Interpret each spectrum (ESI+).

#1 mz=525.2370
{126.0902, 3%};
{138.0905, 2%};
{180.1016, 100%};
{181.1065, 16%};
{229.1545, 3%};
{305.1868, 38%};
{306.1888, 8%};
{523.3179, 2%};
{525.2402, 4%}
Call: Formula candidates: C24H37N4O7S+, score 0.08. It comes off at 3.2 min.

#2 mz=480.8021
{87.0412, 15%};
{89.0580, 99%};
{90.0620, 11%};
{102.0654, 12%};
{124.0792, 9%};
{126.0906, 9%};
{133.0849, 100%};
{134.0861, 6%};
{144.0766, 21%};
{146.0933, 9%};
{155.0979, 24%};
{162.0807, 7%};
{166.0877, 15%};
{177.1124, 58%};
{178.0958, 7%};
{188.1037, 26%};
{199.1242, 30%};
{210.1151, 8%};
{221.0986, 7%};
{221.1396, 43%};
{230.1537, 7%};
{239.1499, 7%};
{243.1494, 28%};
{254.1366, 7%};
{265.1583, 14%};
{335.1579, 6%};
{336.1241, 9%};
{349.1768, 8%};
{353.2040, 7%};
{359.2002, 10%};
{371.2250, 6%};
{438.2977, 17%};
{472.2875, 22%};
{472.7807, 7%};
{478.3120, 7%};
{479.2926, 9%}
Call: Low-mass fragments fit 133.0849 C6H13O3+, 126.0906 C7H12NO+, 102.0654 C3H8N3O+. Often a marker: 133.0849 (polyethylene glycol unit); isomers are possible. It comes off at 3.2 min.

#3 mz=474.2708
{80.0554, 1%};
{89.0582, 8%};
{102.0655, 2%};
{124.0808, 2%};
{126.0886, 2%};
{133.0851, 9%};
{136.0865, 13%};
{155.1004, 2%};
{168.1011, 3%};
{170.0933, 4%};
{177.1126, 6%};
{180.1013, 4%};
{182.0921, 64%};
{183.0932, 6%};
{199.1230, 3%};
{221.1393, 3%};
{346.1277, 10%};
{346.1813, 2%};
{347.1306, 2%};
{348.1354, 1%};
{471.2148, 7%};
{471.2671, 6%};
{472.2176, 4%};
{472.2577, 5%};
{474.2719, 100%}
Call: Low-mass fragments fit 136.0865 C7H10N3+, 133.0851 C6H13O3+. It comes off at 3.3 min.

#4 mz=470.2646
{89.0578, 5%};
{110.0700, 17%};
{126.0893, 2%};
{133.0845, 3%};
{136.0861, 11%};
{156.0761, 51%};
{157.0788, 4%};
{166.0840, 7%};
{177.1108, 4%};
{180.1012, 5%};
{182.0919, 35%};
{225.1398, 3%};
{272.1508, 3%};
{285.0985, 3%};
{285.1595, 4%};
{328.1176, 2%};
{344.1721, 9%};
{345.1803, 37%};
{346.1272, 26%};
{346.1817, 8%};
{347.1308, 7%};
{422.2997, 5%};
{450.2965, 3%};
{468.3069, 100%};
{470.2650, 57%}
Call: Best ion formula, uncertain: C26H36N3O5+. This scan alone may not settle the call. Confidence 0.84. It comes off at 3.3 min.

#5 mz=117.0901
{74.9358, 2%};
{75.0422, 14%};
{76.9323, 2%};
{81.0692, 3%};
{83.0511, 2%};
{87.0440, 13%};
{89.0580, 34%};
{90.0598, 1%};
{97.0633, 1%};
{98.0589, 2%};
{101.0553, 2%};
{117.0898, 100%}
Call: Precursor loses C2H4 to 89.0580, C3H6 to 75.0422. Low-mass fragments fit 87.0440 C4H7O2+. It comes off at 3.3 min.

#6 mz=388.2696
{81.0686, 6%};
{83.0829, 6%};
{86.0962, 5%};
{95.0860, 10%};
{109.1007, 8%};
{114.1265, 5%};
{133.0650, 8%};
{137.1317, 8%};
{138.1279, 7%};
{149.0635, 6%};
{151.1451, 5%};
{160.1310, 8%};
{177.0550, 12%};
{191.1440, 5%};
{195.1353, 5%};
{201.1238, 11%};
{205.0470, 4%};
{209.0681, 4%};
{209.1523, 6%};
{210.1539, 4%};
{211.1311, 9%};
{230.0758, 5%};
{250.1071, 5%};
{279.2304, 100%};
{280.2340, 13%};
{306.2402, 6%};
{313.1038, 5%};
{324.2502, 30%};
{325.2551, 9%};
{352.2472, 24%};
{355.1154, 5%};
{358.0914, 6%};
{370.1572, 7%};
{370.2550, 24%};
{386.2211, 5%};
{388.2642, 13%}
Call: Precursor loses 2 H2O to 352.2472. Low-mass fragments fit 137.1317 C10H17+, 109.1007 C8H13+, 86.0962 C5H12N+. Formula candidates: C20H38NO6+, score 0.21. It comes off at 3.3 min.

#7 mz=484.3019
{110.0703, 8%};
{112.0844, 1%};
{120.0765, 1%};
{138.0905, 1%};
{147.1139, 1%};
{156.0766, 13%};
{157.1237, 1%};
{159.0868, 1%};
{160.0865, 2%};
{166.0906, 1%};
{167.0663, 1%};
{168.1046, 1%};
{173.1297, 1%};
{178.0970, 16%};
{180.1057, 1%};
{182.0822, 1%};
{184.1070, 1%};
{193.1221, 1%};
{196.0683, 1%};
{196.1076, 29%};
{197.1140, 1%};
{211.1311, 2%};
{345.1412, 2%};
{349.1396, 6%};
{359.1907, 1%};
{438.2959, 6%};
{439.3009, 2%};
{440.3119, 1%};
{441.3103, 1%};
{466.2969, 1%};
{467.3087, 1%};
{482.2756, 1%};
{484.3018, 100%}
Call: Precursor loses CH2O2 to 438.2959. Low-mass fragments fit 110.0703 C5H8N3+. Often a marker: 110.0703 (histidine immonium); isomers are possible. It comes off at 3.3 min.

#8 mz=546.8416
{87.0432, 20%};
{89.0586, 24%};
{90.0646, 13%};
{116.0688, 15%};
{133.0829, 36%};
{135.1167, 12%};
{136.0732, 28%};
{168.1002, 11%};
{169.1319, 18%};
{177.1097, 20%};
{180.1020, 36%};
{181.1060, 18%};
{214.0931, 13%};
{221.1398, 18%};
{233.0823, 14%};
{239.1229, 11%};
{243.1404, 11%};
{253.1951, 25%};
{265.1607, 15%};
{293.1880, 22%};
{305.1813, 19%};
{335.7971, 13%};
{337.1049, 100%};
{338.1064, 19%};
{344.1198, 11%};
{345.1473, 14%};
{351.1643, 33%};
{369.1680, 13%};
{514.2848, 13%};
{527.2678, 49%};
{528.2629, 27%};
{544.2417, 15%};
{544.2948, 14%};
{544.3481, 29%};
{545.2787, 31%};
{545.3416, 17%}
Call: Low-mass fragments fit 135.1167 C10H15+, 87.0432 C4H7O2+. It comes off at 3.4 min.

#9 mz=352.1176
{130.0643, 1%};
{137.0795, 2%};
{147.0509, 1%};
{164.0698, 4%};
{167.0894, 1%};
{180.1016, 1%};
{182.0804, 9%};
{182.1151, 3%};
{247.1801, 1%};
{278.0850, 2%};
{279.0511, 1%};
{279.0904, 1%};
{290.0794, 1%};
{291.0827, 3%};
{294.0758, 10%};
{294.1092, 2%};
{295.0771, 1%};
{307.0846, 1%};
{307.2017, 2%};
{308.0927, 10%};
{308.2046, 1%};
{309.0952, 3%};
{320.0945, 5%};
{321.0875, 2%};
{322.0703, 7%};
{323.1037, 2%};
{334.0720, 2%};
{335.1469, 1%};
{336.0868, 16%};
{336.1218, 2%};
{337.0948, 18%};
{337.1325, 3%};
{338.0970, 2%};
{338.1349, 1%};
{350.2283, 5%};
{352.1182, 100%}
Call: Main product ions: 322.0703 C18H12NO5+, 290.0794 C18H12NO3+, 182.0804 C9H12NO3+, 164.0698 C9H10NO2+, 130.0643 C9H8N+. Ion C20H18NO5+, likely [M+H]+ of C20H17NO5; structure open. It comes off at 3.4 min.

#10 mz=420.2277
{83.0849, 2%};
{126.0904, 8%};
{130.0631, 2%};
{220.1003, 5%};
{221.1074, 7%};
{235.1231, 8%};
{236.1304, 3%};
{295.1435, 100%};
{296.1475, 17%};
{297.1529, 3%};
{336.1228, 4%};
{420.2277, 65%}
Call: Ion C25H30N3O3+, likely [M+H]+ of C25H29N3O3; structure open. This scan alone may not settle the call. Confidence 0.77. It comes off at 3.4 min.

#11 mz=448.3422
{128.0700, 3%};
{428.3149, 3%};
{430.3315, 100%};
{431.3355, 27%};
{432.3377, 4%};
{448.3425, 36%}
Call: Ion formula C27H46NO4+; adduct and structure open. This scan alone may not settle the call. It comes off at 3.4 min.

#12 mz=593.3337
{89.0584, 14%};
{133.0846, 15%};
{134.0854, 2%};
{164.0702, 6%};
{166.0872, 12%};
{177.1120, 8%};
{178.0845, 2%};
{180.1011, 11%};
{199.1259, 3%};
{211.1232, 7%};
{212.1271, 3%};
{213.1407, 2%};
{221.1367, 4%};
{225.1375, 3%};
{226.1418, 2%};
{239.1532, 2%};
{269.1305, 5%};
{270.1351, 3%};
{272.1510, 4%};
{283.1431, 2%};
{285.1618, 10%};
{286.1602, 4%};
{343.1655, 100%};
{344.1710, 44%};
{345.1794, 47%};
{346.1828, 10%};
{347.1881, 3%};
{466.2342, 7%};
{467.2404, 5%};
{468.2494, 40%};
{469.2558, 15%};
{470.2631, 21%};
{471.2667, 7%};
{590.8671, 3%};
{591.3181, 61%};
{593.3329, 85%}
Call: Fragment formulas: 468.2494 C31H34NO3+, 345.1794 C19H25N2O4+. Ion C33H45N4O6+, likely [M+H]+ of C33H44N4O6; structure open. Confidence 0.84. It comes off at 3.4 min.
Chance of each structure for C33H44N4O6 [M+H]+: CCC1=C(C)C(=O)NC1CC1=NC(=Cc2[nH]c(CC3NC(=O)C(CC)C3C)c(C)c2CCC(=O)O)C(CCC(=O)O)=C1C (in silico) (0.12); CCC=C(C)C(Cc1[nH]c(C=C2N=C(CC3NC(=O)C(C)=C3CC)C(C)=C2CCC(=O)O)c(CCC(=O)O)c1C)NC=O (0.04); something else (0.84)

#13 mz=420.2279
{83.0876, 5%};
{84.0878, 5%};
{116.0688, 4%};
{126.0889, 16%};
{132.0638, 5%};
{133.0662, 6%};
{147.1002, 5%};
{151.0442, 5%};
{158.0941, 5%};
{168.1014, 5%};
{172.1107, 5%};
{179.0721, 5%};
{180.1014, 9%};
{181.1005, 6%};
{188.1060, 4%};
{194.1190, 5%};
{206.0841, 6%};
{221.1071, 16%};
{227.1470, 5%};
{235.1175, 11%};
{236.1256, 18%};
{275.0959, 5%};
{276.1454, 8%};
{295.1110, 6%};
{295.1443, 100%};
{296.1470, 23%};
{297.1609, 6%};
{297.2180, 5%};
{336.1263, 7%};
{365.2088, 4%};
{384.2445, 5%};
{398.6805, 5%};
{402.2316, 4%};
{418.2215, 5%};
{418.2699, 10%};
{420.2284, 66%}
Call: Peaks explained: 295.1110 C22H15O+, 221.1071 C15H13N2+, 181.1005 C14H13+, 180.1014 C10H14NO2+. Ion C25H30N3O3+, likely [M+H]+ of C25H29N3O3; structure open. It comes off at 3.4 min.

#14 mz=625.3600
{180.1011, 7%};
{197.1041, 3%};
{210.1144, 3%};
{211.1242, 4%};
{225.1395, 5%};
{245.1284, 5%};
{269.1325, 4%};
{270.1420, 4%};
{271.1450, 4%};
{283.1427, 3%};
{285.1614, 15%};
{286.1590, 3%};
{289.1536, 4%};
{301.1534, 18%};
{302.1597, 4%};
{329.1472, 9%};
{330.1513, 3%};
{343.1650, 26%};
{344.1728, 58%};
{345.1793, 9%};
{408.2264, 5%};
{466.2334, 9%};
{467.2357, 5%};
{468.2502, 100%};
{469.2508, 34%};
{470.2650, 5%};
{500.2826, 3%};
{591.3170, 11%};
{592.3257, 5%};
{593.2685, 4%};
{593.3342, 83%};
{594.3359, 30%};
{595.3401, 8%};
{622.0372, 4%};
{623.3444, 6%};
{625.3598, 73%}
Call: Ion C34H49N4O7+, likely [M+H]+ of C34H48N4O7; structure open. This scan alone may not settle the call. Confidence 0.83. It comes off at 3.4 min.

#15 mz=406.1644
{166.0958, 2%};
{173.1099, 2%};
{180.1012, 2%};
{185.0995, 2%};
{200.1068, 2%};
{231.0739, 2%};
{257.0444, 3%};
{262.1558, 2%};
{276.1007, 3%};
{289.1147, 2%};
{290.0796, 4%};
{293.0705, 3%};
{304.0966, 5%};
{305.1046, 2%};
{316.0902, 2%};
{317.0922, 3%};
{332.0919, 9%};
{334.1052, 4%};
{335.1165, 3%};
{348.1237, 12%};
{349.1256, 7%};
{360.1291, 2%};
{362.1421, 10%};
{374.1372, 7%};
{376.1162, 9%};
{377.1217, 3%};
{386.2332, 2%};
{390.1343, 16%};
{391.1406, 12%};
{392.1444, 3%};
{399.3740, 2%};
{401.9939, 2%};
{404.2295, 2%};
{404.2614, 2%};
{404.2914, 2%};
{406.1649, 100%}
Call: Precursor loses CH4O to 374.1372. Main product ions: 376.1162 C22H18NO5+, 374.1372 C23H20NO4+, 290.0796 C18H12NO3+. Ion formula C24H24NO5+; adduct and structure open. It comes off at 3.4 min.

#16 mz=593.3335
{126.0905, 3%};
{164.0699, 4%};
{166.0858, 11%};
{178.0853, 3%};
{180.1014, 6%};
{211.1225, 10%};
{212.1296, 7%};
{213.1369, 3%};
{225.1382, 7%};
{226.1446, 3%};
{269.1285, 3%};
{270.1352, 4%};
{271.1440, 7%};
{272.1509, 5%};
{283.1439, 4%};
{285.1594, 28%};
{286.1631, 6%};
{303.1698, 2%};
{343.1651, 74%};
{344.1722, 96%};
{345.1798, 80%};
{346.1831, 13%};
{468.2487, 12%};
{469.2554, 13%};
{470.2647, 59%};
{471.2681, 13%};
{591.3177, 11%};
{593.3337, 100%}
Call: Fragments: 469.2554 C28H37O6+, 345.1798 C19H25N2O4+, 285.1594 C17H21N2O2+, 225.1382 C15H17N2+, 211.1225 C14H15N2+, 166.0858 C9H12NO2+. Ion C33H45N4O6+, likely [M+H]+ of C33H44N4O6; structure open. Confidence 0.85. It comes off at 3.4 min.
Chance of each structure for C33H44N4O6 [M+H]+: CCC1=C(C)C(=O)NC1CC1=NC(=Cc2[nH]c(CC3NC(=O)C(CC)C3C)c(C)c2CCC(=O)O)C(CCC(=O)O)=C1C (in silico) (0.12); CCC=C(C)C(Cc1[nH]c(C=C2N=C(CC3NC(=O)C(C)=C3CC)C(C)=C2CCC(=O)O)c(CCC(=O)O)c1C)NC=O (0.04); something else (0.84)

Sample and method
Organism: Homo sapiens
Acquired on: maXis
Preparation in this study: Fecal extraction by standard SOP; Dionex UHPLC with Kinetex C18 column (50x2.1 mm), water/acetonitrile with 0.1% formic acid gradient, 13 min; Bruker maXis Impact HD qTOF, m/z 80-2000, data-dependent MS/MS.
Run details: material: feces
Data set: Danone fermentation study
